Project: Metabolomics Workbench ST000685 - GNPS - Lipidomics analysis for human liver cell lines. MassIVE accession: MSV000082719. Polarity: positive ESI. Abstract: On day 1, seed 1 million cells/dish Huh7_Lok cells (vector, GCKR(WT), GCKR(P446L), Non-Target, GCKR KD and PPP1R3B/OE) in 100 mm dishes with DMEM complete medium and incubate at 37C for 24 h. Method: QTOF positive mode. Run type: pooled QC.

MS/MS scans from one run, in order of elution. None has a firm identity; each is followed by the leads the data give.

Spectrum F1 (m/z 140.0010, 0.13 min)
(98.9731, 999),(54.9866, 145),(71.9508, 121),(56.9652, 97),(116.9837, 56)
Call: Reads as inorganic or metal-containing ion.

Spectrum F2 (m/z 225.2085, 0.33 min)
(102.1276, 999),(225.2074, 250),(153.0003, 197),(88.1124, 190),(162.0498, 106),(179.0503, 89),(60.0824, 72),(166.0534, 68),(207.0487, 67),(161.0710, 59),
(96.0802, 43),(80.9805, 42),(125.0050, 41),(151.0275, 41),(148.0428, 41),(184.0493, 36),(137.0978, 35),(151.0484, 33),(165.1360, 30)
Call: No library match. No formula scored well. Fragments with one fitting formula: 102.1276 C6H16N+, 88.1124 C5H14N+.

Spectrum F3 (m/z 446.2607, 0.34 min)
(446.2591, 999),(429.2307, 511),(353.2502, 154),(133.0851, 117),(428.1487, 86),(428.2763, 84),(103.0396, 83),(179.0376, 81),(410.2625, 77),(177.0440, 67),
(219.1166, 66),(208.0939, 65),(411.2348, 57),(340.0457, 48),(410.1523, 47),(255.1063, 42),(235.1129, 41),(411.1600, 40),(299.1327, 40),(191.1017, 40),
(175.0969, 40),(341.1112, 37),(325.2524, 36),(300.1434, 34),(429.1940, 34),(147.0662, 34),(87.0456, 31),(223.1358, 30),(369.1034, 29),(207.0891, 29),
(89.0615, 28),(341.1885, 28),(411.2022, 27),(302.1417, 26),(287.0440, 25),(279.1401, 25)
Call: Ion formula probably C19H36N5O7+. This spectrum alone may not be enough to confirm it.
Peak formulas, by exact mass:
  103.0396 = C4H7O3+
  133.0851 = C6H13O3+
  147.0662 = C7H7N4+
  191.1017 = C7H15N2O4+
  299.1327 = C12H19N4O5+
  300.1434 = C14H22NO6+
  429.2307 = C19H33N4O7+ loss of NH3
  446.2591 = C19H36N5O7+ (precursor)

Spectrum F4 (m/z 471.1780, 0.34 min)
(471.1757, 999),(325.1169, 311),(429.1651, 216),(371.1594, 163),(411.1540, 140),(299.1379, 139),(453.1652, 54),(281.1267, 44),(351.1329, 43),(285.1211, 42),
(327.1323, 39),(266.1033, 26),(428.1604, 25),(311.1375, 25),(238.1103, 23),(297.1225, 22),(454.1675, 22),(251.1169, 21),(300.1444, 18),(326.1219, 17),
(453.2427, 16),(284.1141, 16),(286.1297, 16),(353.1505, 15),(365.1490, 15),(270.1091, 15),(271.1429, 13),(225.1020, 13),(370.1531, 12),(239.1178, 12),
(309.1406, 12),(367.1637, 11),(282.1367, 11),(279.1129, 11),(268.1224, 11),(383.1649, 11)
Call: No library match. Ranked ion formulas (unconfirmed): C24H27N2O8+ (score 0.18, explains 91%). Losses from the precursor: H2O to 453.1652, C2H2O to 429.1651, C2H4O2 to 411.1540, C6H10O4 to 325.1169.

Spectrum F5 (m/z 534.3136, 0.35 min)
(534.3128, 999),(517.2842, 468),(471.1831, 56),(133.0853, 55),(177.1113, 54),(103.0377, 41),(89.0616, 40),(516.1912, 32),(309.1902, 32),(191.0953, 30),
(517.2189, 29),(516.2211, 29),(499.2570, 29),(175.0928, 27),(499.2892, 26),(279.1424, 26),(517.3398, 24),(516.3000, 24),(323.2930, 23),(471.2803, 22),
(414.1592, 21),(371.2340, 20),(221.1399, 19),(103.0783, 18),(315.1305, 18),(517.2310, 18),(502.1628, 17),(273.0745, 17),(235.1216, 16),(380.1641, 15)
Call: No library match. No formula scored well. Losses from the precursor: NH3 to 517.2842. Fragments with one fitting formula: 103.0377 C4H7O3+.

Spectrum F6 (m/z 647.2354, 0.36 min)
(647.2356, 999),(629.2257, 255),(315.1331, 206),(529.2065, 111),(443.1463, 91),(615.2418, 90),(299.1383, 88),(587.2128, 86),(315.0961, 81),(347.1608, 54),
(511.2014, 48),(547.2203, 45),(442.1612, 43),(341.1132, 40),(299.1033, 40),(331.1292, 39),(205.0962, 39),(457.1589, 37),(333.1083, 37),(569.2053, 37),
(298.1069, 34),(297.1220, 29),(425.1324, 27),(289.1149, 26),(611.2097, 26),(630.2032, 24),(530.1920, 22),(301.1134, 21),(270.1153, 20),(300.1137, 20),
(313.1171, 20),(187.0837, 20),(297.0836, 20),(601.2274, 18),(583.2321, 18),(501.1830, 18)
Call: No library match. Ranked ion formulas (unconfirmed): C33H35N4O10+ (score 0.32, explains 100%). Losses from the precursor: H2O to 629.2257, 2 H2O to 611.2097, C2H4O2 to 587.2128.

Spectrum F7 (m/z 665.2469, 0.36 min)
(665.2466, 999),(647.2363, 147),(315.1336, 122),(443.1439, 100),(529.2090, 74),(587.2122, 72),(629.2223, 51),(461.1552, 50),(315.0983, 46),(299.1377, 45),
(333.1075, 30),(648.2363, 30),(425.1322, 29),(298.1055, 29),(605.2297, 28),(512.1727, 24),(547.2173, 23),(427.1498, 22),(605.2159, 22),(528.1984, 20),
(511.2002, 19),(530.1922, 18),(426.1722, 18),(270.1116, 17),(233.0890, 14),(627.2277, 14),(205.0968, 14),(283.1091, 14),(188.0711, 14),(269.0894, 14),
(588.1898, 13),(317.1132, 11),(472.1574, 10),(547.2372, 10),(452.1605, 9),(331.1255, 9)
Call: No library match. Ranked ion formulas (unconfirmed): C36H38N2NaO9+ (score 0.16, explains 96%); C38H37N2O9+ (score 0.12, explains 96%). Losses from the precursor: H2O to 647.2363, 2 H2O to 629.2223.

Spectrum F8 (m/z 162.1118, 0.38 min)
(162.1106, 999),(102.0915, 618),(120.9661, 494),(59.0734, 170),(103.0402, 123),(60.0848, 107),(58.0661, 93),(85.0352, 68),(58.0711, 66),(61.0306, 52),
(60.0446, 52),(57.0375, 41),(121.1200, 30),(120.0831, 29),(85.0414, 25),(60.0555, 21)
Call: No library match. No formula scored well. Losses from the precursor: C2H4O2 to 102.0915. Fragments with one fitting formula: 60.0446 C2H6NO+, 58.0661 C3H8N+.

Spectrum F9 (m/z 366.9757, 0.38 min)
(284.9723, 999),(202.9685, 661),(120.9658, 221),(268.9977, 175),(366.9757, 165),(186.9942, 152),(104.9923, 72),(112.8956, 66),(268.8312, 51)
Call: Reads as inorganic or metal-containing ion.

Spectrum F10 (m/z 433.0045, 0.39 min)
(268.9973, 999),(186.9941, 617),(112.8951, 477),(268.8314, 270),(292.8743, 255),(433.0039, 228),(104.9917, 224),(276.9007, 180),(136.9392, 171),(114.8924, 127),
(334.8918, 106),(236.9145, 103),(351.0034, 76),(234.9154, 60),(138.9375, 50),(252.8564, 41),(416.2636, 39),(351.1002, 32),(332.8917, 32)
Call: Reads as inorganic or metal-containing ion.

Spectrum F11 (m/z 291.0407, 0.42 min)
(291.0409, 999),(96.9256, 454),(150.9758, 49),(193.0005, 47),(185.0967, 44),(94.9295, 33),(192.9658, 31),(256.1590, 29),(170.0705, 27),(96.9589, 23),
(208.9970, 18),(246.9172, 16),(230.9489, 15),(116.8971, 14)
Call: Reads as inorganic or metal-containing ion.

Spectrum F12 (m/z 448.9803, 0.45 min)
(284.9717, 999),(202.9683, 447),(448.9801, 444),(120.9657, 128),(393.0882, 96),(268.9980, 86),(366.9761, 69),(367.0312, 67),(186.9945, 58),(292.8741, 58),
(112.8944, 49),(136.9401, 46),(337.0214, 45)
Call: Reads as inorganic or metal-containing ion.

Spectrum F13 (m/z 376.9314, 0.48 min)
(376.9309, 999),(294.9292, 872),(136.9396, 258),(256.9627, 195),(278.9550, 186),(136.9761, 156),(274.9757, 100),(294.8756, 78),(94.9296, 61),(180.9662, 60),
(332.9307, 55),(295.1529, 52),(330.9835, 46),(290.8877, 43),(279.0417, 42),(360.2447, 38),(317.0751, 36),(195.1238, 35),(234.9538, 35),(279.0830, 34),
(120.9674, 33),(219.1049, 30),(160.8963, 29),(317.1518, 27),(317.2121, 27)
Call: Reads as inorganic or metal-containing ion.

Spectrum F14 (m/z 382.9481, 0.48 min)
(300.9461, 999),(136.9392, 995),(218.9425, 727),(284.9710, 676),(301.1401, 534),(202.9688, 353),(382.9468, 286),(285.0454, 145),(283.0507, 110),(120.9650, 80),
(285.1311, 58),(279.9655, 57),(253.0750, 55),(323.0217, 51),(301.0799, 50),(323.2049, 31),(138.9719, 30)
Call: Reads as inorganic or metal-containing ion.

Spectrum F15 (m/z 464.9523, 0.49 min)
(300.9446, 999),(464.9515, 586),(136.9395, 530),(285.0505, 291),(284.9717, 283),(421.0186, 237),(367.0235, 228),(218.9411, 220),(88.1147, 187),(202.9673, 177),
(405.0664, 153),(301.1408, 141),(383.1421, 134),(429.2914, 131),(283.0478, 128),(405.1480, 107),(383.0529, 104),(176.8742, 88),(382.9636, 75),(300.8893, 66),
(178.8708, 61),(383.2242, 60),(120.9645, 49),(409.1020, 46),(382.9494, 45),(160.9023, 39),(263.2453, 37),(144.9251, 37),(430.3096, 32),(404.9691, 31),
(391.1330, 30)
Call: Reads as inorganic or metal-containing ion. A better scan would help confirm this.
